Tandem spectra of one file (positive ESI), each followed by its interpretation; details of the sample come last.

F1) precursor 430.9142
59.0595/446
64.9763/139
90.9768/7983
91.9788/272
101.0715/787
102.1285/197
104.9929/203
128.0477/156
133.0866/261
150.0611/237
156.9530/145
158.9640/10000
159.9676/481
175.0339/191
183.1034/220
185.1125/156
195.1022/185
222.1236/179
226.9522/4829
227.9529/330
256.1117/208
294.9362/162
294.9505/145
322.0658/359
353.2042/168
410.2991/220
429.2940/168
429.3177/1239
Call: Probably not a sample metabolite as such: salt cluster ion, C6H6O12Na7+. tR 27.2 min.

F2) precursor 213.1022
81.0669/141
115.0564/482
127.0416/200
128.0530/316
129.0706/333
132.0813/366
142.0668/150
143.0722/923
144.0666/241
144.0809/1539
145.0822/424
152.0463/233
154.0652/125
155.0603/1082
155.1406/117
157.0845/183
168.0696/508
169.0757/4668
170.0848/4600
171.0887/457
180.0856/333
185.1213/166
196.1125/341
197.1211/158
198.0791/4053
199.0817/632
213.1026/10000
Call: [M+H]+ of C13H12N2O, probably Harmine, COc1ccc2c(c1)[nH]c1c(C)nccc12. Class: Harmala alkaloids. tR 27.2 min.
Assigned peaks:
  129.0706 C10H9+ (C3H4N2O lost)
  132.0813 C9H10N+ (C4H3NO lost)
  143.0722 C10H9N+•
  144.0809 C10H10N+ (C3H3NO lost)
  155.0603 C10H7N2+ (C3H6O lost)
  169.0757 C11H9N2+ (C2H4O lost)
  170.0848 C11H10N2+•
  198.0791 C12H10N2O+•
  213.1026 C13H13N2O+ precursor
Chance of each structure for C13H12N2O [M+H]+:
  Harmine, COc1ccc2c(c1)[nH]c1c(C)nccc12, p=0.86
  other, p=0.14

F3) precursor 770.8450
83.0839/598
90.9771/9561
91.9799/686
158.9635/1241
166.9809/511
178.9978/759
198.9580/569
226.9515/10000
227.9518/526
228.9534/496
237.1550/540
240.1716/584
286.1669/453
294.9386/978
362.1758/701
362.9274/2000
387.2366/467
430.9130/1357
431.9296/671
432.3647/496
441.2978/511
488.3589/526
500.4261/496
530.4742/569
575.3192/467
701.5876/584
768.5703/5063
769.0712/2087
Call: Probably not a sample metabolite as such: salt cluster ion, C8H15O23P2Na10+. tR 27.2 min.

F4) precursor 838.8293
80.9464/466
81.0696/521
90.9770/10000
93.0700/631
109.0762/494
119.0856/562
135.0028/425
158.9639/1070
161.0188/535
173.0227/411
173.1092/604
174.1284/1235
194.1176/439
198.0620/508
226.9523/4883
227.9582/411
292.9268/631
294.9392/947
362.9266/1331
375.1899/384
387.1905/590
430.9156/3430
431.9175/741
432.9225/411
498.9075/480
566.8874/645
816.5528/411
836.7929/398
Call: Small ions: 174.1284 C12H16N+, 119.0856 C9H11+, 93.0700 C7H9+, 81.0696 C6H9+. tR 27.2 min.

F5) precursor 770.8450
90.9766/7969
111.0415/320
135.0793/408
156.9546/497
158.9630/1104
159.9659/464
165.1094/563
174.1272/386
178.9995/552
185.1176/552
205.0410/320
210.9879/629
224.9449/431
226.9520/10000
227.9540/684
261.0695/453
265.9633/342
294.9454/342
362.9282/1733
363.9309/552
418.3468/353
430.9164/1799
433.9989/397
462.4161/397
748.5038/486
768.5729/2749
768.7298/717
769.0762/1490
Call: Probably not a sample metabolite as such: salt cluster ion, C8H15O23P2Na10+. tR 27.2 min.

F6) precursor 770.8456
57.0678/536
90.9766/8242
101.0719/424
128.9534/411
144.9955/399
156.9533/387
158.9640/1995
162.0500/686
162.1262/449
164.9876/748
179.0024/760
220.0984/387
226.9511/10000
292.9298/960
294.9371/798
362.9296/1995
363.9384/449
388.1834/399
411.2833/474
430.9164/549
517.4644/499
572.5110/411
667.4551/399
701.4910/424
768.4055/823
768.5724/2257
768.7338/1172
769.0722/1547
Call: Probably not a sample metabolite as such: salt cluster ion, C8H15O23P2Na10+. tR 27.2 min.

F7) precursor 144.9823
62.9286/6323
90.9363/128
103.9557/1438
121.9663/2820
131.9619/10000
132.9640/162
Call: Likely inorganic or metal-containing ion. tR 27.3 min.

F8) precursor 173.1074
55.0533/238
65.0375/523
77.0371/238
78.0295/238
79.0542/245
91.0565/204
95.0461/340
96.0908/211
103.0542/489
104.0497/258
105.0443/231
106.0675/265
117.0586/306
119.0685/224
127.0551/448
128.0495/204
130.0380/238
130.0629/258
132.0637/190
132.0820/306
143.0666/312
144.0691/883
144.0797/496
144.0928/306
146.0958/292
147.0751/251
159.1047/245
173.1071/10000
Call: Ion formula C11H13N2+; adduct and structure open. tR 27.3 min.

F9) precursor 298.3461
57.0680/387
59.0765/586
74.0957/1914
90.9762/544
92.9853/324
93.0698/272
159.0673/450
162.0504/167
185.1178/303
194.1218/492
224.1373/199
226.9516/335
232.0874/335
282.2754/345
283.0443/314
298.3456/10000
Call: Ion formula C20H44N+; adduct and structure open. tR 27.3 min.

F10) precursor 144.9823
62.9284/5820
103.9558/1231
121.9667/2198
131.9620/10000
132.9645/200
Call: Likely inorganic or metal-containing ion. tR 27.3 min.

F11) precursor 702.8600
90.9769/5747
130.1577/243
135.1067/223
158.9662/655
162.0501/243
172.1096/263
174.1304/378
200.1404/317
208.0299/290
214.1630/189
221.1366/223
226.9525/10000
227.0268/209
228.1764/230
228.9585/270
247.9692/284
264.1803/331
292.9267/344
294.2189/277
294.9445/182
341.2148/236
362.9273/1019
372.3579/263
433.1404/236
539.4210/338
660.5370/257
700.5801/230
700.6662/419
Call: Probably not a sample metabolite as such: salt cluster ion, C7H14O21P2Na9+. A better scan would help confirm this. tR 27.3 min.

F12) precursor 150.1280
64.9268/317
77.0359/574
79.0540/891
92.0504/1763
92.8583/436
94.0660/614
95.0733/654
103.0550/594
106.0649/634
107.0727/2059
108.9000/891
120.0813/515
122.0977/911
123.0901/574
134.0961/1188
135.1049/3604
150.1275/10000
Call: Ion formula C10H16N+; adduct and structure open. A better scan would help confirm this. tR 27.3 min.
Assigned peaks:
  79.0540 C6H7+ (C4H9N lost)
  92.0504 C6H6N+ (C4H10 lost)
  94.0660 C6H8N+ (C4H8 lost)
  106.0649 C7H8N+ (C3H8 lost)
  107.0727 C7H9N+•
  120.0813 C8H10N+ (C2H6 lost)
  134.0961 C9H12N+ (CH4 lost)
  135.1049 C9H13N+•
  150.1275 C10H16N+ precursor

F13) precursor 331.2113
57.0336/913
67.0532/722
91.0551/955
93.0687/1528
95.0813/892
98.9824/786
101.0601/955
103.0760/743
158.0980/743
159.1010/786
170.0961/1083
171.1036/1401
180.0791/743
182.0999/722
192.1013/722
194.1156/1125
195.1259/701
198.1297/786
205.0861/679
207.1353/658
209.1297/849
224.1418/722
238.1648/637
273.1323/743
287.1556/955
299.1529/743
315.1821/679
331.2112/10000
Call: Small ions: 170.0961 C12H12N+, 103.0760 C5H11O2+, 101.0601 C5H9O2+, 57.0336 C3H5O+. tR 27.3 min.

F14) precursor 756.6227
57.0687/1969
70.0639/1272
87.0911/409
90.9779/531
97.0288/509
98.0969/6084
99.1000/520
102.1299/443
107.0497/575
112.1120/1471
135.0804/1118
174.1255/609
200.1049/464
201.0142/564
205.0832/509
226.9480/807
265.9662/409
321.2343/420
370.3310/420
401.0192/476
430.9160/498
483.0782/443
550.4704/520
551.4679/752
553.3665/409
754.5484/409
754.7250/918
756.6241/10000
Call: Small ions: 135.0804 C9H11O+, 112.1120 C7H14N+, 107.0497 C7H7O+, 98.0969 C6H12N+, 97.0288 C5H5O2+, 87.0911 C4H11N2+. tR 27.3 min.

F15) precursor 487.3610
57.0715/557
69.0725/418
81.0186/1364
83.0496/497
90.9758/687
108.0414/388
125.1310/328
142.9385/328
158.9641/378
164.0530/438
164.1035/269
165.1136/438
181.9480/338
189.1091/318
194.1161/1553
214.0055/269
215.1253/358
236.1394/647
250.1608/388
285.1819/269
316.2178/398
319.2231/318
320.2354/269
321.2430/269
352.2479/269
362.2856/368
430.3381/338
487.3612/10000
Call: Small ions: 165.1136 C8H13N4+, 83.0496 C5H7O+. tR 27.3 min.

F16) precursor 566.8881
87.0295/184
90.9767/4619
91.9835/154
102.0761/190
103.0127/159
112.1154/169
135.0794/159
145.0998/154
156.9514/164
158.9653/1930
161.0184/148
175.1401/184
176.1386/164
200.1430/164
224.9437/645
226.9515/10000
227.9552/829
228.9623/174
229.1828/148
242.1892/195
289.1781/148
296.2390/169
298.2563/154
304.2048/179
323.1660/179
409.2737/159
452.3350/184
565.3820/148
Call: Likely inorganic or metal-containing ion. tR 27.3 min.

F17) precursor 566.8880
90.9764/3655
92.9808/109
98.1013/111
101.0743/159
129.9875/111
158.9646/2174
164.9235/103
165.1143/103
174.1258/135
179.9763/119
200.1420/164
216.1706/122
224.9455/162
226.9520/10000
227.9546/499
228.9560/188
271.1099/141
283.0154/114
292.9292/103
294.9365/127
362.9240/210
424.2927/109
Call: Likely inorganic or metal-containing ion. tR 27.3 min.

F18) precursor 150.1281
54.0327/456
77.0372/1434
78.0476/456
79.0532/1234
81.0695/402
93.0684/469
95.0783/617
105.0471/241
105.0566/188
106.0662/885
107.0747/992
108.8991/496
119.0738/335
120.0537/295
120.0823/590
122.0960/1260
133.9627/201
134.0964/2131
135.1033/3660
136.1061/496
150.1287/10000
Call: Ion formula C10H16N+; adduct and structure open. A better scan would help confirm this. tR 27.3 min.

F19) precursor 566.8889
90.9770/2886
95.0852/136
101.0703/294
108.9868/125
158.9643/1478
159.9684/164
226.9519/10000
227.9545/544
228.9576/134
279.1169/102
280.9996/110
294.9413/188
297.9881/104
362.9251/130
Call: Likely inorganic or metal-containing ion. tR 27.3 min.

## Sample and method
Organism: Pseudomonas aeruginosa
Mass spectrometer: timsTOF Pro
Preparation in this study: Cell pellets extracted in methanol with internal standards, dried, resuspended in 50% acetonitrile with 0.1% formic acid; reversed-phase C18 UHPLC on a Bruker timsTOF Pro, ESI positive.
Run details: time: grown to OD600 about 2; method: reversed-phase C18 LC-MS, ESI positive, timsTOF Pro; extract: methanol; material: bacterial cell pellet; strain: isolate ZG8510487; medium: LB medium
Study: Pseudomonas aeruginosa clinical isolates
Keywords: Pseudomonas aeruginosa
